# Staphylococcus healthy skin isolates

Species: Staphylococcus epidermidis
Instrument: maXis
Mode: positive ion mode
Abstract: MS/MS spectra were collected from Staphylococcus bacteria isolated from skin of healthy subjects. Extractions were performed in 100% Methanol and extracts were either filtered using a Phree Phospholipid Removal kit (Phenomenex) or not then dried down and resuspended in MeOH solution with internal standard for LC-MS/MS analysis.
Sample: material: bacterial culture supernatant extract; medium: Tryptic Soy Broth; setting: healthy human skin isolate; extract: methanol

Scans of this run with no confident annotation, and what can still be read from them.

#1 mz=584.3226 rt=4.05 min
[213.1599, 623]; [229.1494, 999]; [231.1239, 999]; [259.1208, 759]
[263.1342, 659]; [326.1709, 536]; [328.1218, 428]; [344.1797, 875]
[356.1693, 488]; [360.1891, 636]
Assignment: Unknown.

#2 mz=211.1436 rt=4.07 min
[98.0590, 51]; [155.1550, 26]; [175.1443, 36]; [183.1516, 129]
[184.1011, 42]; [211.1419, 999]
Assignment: Tentative composition C11H19N2O2+.

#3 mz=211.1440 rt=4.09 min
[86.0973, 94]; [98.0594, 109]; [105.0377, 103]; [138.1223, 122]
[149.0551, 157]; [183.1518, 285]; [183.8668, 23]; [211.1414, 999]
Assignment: C11H19N2O2+; most likely C11H18N2O2 as [M+H]+. No structure assigned.

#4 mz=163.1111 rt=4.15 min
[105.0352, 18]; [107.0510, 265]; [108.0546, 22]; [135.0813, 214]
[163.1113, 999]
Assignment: The ion is C11H15O+. This scan alone may not settle the call.

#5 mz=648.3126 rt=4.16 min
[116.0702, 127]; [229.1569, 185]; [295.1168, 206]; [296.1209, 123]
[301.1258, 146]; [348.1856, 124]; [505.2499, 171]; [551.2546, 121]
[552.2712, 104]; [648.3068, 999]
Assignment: C31H43N7NaO7+; most likely C31H43N7O7 as [M+Na]+. No structure assigned. Another ion of the same compound would help confirm this. Estimated probability 0.79.
Assigned peaks: 116.0702 = C5H10NO2+; 648.3068 = C31H43N7NaO7+ precursor

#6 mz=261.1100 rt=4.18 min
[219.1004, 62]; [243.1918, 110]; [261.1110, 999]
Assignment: Tentative composition C15H17O4+. This scan alone may not settle the call.

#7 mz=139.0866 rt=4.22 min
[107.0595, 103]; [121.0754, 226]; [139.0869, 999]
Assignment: The ion is C7H11N2O+. This scan alone may not settle the call. Estimated probability 0.95.
Assigned peaks: 107.0595 = C6H7N2+ loss of CH4O; 121.0754 = C7H9N2+ loss of H2O; 139.0869 = C7H11N2O+ precursor

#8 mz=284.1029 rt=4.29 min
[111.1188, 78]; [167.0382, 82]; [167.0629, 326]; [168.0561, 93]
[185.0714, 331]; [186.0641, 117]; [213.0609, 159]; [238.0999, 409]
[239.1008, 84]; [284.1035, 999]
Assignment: C15H14N3O3+; most likely C15H13N3O3 as [M+H]+. No structure assigned. This scan alone may not settle the call. Estimated probability 0.81.
Structure candidates for C15H13N3O3 [M+H]+, most likely first: 2-(9H-pyrido[3,4-b]indole-3-carbonylamino)propanoic acid, CC(NC(=O)c1cc2c(cn1)[nH]c1ccccc12)C(=O)O 0.21; CC(NC(=O)c1nccc2c1[nH]c1ccccc12)C(=O)O (in silico) 0.03; none of these 0.76
Assigned peaks: 168.0561 = C10H6N3+; 185.0714 = C11H9N2O+ loss of C4H5NO2; 186.0641 = C10H8N3O+ loss of C5H6O2; 238.0999 = C14H12N3O+ loss of CH2O2; 284.1035 = C15H14N3O3+ precursor

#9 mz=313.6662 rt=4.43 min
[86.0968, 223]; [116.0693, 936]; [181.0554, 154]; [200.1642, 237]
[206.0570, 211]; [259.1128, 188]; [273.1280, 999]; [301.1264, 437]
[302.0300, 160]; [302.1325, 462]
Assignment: Low-mass fragments fit 86.0968 C5H12N+. Possible markers: 86.0968 (leucine or isoleucine immonium).

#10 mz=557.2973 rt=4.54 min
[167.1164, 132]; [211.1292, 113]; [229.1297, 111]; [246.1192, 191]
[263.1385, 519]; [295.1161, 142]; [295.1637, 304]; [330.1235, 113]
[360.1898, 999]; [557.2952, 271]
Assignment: C29H41N4O7+; most likely C29H40N4O7 as [M+H]+. No structure assigned. This scan alone may not settle the call. Estimated probability 0.74.
Assigned peaks: 167.1164 = C9H15N2O+; 211.1292 = C7H19N2O5+; 229.1297 = C9H17N4O3+; 263.1385 = C14H19N2O3+; 360.1898 = C19H26N3O4+; 557.2952 = C29H41N4O7+ precursor

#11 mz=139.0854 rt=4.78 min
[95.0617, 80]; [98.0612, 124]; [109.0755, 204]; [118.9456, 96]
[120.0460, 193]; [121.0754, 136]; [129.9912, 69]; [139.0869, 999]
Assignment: Tentative composition C7H11N2O+. Estimated probability 0.75.
Assigned peaks: 95.0617 = C5H7N2+ loss of C2H4O; 98.0612 = C5H8NO+ loss of C2H3N; 109.0755 = C6H9N2+ loss of CH2O; 121.0754 = C7H9N2+ loss of H2O; 139.0869 = C7H11N2O+ precursor

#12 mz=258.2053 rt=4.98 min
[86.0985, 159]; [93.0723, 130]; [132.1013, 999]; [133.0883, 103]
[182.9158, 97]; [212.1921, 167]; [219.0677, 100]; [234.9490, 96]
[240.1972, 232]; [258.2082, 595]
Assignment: C14H28NO3+; most likely C14H27NO3 as [M+H]+. No structure assigned. Likely class: Carboxylic acids and derivatives. Estimated probability 0.80.
Structure candidates for C14H27NO3 [M+H]+, most likely first: Leu-C8:0, CCCCCCCC(=O)NC(CC(C)C)C(=O)O 0.13; none of these 0.87
Assigned peaks: 132.1013 = C6H14NO2+; 240.1972 = C14H26NO2+ loss of H2O; 258.2082 = C14H28NO3+ precursor

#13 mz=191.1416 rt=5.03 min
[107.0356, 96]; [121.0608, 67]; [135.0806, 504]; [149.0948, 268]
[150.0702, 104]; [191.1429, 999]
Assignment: C13H19O+; most likely C13H18O as [M+H]+. No structure assigned. Estimated probability 0.71.
Structure candidates for C13H18O [M+H]+, most likely first: 7-methoxy-1,6-dimethyl-1,2,3,4-tetrahydronaphthalene, COc1cc2c(cc1C)CCCC2C 0.14; 5-methoxy-1,8-dimethyl-1,2,3,4-tetrahydronaphthalene, COc1ccc(C)c2c1CCCC2C 0.07; 3,4,8-trimethyl-5,6,7,8-tetrahydronaphthalen-2-ol, Cc1c(O)cc2c(c1C)CCCC2C 0.05; none of these 0.74
Assigned peaks: 135.0806 = C9H11O+ loss of C4H8; 149.0948 = C10H13O+ loss of C3H6; 191.1429 = C13H19O+ precursor

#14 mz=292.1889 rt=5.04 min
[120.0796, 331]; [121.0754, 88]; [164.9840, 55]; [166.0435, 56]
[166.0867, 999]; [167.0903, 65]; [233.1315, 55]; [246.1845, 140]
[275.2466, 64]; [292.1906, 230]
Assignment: C17H26NO3+; most likely C17H25NO3 as [M+H]+. No structure assigned. This scan alone may not settle the call. Estimated probability 0.92.
Structure candidates for C17H25NO3 [M+H]+, most likely first: Phe-C8:0, CCCCCCCC(=O)NC(Cc1ccccc1)C(=O)O 0.17; none of these 0.83
Assigned peaks: 120.0796 = C8H10N+; 166.0867 = C9H12NO2+; 246.1845 = C16H24NO+ loss of CH2O2; 292.1906 = C17H26NO3+ precursor

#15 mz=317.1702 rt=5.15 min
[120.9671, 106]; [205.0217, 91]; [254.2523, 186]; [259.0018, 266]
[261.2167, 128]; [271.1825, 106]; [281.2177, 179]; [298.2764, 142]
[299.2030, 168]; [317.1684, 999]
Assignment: Tentative composition C17H26NaO4+. Another ion of the same compound would help confirm this. Some main peaks are unassigned, so the spectrum may be mixed.

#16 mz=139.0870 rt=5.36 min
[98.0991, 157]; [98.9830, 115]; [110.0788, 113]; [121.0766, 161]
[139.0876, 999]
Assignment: The ion is C7H11N2O+. This scan alone may not settle the call.

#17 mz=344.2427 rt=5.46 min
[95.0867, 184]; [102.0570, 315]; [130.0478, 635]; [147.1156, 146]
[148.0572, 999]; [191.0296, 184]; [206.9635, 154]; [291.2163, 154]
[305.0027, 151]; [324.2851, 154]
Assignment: C18H34NO5+; most likely C18H33NO5 as [M+H]+. No structure assigned. Some main peaks are unassigned, so the spectrum may be mixed.

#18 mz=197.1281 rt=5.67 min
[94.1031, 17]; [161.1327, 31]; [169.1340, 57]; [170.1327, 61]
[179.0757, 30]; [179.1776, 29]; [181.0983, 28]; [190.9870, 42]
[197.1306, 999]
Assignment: Tentative composition C10H17N2O2+. This scan alone may not settle the call.

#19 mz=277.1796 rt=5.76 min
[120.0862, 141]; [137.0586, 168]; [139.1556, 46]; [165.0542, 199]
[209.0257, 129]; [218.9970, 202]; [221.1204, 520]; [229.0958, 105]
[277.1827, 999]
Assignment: Tentative composition C17H25O3+. This scan alone may not settle the call.

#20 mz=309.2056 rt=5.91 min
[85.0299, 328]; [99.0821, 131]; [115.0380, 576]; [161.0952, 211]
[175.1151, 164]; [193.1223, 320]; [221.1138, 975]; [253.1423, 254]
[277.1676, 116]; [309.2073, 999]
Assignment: Tentative composition C18H29O4+. This scan alone may not settle the call. Estimated probability 0.77.
Assigned peaks: 85.0299 = C4H5O2+; 99.0821 = C6H11O+; 115.0380 = C5H7O3+; 161.0952 = C11H13O+; 193.1223 = C12H17O2+; 253.1423 = C14H21O4+ loss of C4H8; 309.2073 = C18H29O4+ precursor

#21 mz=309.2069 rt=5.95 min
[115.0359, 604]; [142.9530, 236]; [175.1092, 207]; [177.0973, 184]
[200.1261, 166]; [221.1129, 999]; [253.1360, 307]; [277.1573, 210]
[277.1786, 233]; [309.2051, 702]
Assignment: Tentative composition C18H29O4+. This scan alone may not settle the call. Some main peaks are unassigned, so the spectrum may be mixed.

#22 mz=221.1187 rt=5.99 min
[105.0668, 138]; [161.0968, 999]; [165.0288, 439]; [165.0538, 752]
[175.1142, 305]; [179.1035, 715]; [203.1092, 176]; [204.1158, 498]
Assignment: C13H17O3+; most likely C13H16O3 as [M+H]+. No structure assigned. This scan alone may not settle the call. Estimated probability 0.73.
Structure candidates for C13H16O3 [M+H]+, most likely first: CC(=O)C=CC12OC1(C)C=CC(=O)C2(C)C 0.24; 7-tert-butyl-1-oxaspiro[4.5]deca-6,9-diene-2,8-dione, CC(C)(C)C1=CC2(C=CC1=O)CCC(=O)O2 0.04; none of these 0.72
Assigned peaks: 161.0968 = C11H13O+ loss of C2H4O2; 165.0538 = C9H9O3+ loss of C4H8

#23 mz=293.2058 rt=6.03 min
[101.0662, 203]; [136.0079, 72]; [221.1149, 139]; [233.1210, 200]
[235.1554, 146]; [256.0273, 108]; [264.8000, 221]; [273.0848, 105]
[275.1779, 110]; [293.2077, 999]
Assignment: Tentative composition C16H30NaO3+. Another ion of the same compound would help confirm this.

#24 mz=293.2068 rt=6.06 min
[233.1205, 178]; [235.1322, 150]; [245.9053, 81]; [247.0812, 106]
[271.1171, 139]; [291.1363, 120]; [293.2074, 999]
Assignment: Tentative composition C18H29O3+. This scan alone may not settle the call.

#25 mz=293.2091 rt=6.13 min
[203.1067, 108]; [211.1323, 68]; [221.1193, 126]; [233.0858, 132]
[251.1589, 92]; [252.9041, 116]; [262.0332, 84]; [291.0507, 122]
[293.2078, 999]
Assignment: Tentative composition C18H29O3+. This scan alone may not settle the call.

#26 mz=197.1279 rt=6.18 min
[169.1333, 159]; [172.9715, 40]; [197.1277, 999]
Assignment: C10H17N2O2+; most likely C10H16N2O2 as [M+H]+. No structure assigned. This scan alone may not settle the call. Estimated probability 0.74.
Assigned peaks: 169.1333 = C9H17N2O+ loss of CO; 197.1277 = C10H17N2O2+ precursor

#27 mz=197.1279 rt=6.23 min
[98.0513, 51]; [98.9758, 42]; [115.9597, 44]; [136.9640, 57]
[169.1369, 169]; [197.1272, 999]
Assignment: Tentative composition C10H17N2O2+. This scan alone may not settle the call.

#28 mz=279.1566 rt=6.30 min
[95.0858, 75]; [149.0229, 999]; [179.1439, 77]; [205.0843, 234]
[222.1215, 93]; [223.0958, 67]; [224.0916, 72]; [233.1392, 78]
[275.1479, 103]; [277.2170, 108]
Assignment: Tentatively Dibutyl phthalate, CCCCOC(=O)c1ccccc1C(=O)OCCCC or a related isomer (C16H22O4, [M+H]+). Estimated probability 0.60.
Structure candidates for C16H22O4 [M+H]+, most likely first: Dibutyl phthalate, CCCCOC(=O)c1ccccc1C(=O)OCCCC 0.39; Diisobutyl phthalate, CC(C)COC(=O)c1ccccc1C(=O)OCC(C)C 0.07; Dibutyl terephthalate, CCCCOC(=O)c1ccc(C(=O)OCCCC)cc1 0.05; Octyl hydrogen phthalate, CCCCCCCCOC(=O)c1ccccc1C(=O)O 0.03; none of these 0.46
Assigned peaks: 95.0858 = C7H11+; 149.0229 = C8H5O3+; 179.1439 = C12H19O+; 205.0843 = C12H13O3+ loss of C4H10O; 223.0958 = C12H15O4+ loss of C4H8

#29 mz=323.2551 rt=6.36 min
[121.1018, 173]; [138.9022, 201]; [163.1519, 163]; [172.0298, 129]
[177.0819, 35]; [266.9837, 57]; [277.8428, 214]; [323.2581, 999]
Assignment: Tentative composition C20H35O3+. This scan alone may not settle the call.

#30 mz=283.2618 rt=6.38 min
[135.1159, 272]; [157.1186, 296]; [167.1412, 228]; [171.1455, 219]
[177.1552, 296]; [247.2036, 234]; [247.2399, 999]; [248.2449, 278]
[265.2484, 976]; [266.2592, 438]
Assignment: The ion is C18H35O2+.

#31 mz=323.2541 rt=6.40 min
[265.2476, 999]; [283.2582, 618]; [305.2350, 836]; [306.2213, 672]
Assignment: Tentative composition C20H35O3+. This scan alone may not settle the call.

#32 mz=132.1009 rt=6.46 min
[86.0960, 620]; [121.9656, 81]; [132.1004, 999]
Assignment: C6H14NO2+; most likely C6H13NO2 as [M+H]+. No structure assigned. Likely class: Carboxylic acids and derivatives. Estimated probability 0.81.
Structure candidates for C6H13NO2 [M+H]+, most likely first: Isoleucine, CCC(C)C(N)C(=O)O 0.16; Leucine, CC(C)CC(N)C(=O)O 0.05; none of these 0.79
Assigned peaks: 86.0960 = C5H12N+ loss of CH2O2; 132.1004 = C6H14NO2+ precursor

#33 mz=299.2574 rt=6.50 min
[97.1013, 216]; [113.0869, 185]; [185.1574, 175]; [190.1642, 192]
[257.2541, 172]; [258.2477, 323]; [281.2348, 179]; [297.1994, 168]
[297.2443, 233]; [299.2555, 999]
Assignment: The ion is C18H35O3+. This scan alone may not settle the call.

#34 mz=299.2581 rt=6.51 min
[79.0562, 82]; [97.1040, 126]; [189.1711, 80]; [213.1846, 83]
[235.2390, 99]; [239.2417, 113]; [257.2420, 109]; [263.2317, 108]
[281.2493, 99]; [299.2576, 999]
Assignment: Tentative composition C18H35O3+.
